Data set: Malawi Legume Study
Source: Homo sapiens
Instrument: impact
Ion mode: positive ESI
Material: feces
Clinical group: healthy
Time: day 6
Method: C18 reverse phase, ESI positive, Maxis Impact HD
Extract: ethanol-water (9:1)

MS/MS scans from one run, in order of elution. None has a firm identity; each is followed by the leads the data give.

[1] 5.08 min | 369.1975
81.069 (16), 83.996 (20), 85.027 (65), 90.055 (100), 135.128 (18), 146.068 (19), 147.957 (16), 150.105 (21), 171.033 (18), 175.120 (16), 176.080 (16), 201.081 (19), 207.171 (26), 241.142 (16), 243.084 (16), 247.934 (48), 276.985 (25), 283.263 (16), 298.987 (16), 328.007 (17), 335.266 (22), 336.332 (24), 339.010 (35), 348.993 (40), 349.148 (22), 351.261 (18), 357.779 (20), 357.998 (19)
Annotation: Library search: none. Formula: undetermined. Low-mass fragments fit 90.055 C3H8NO2+, 81.069 C6H9+.

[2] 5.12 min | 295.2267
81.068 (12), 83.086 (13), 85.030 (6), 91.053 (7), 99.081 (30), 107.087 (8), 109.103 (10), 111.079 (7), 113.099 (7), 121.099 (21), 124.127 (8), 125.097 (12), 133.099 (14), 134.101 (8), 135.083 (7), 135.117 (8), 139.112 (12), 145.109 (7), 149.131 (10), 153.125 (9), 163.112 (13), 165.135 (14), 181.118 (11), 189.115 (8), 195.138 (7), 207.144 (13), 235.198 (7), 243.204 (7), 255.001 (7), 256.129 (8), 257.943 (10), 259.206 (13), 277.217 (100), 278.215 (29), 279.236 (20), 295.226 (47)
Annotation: Composition C18H31O3+; not identified further.

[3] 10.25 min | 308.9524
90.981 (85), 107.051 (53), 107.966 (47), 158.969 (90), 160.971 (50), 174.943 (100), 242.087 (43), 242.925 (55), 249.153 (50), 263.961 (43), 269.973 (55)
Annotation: Likely inorganic or metal-containing ion. (p = 0.65)
